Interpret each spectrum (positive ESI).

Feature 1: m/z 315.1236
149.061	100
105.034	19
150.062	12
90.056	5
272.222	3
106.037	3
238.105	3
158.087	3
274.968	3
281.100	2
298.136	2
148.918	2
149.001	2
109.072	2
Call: [M+H]+ of C18H18O5; best candidate, uncertain: Diethylene glycol dibenzoate, O=C(OCCOCCOC(=O)c1ccccc1)c1ccccc1. This ion alone may not settle the call. Estimated probability 0.53. Retention time: 1.4 min.
Peak formulas, by exact mass: 105.034 C7H5O+; 149.061 C9H9O2+

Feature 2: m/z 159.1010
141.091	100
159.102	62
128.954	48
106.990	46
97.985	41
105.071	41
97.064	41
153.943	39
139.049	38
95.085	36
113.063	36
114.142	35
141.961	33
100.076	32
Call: Tentative composition C8H15O3+. A better scan would help confirm this. Some main peaks are unassigned, so the spectrum may be mixed. Retention time: 1.5 min.

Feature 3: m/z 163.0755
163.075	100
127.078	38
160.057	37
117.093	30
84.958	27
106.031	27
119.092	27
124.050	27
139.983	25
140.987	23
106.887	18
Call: Tentative composition C10H11O2+. A better scan would help confirm this. Some main peaks are unassigned, so the spectrum may be mixed. Retention time: 1.5 min.

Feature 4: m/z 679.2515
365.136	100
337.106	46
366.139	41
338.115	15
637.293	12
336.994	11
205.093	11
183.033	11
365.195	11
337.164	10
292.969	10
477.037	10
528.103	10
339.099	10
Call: No annotation. Retention time: 1.5 min.

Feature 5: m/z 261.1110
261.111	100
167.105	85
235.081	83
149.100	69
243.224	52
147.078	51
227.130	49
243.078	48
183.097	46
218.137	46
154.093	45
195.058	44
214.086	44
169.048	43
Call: Tentative composition C13H18NaO4+. This ion alone may not settle the call. Some main peaks are unassigned, so the spectrum may be mixed. Retention time: 1.5 min.

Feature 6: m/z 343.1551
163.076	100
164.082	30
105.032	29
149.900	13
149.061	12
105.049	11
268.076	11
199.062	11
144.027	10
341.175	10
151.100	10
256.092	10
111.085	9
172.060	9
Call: [M+H]+ of C20H22O5; probably Di(propylene glycol) dibenzoate, CC(COCC(C)OC(=O)c1ccccc1)OC(=O)c1ccccc1 or a near isomer. Estimated probability 0.74. Retention time: 1.4 min.
Peak formulas, by exact mass: 149.061 C9H9O2+; 163.076 C10H11O2+; 199.062 C9H11O5+
Possible structures for C20H22O5 [M+H]+ (probability): Di(propylene glycol) dibenzoate, CC(COCC(C)OC(=O)c1ccccc1)OC(=O)c1ccccc1, p=43%; 3-(3-benzoyloxypropoxy)propyl benzoate, O=C(OCCCOCCCOC(=O)c1ccccc1)c1ccccc1, p=7%; 2-(2-benzoyloxypropoxy)propyl benzoate, CC(COC(=O)c1ccccc1)OCC(C)OC(=O)c1ccccc1, p=7%; none of these, p=43%

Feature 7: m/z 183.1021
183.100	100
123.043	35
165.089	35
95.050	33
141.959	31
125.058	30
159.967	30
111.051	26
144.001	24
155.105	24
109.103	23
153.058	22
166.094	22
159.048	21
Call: Fragments with one fitting formula: 109.103 C8H13+. Retention time: 1.5 min.

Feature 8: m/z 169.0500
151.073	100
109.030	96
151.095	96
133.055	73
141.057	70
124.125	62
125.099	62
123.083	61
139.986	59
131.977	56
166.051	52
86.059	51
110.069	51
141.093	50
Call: Tentative composition C8H9O4+. A better scan would help confirm this. Some main peaks are unassigned, so the spectrum may be mixed. Retention time: 1.4 min.

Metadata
Sample origin: Homo sapiens
Instrument: maXis
Preparation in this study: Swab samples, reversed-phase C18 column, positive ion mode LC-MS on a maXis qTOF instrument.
Material: swab, eye
Method: C18 column, positive mode, maXis
Dataset: Surferbiome Morocco
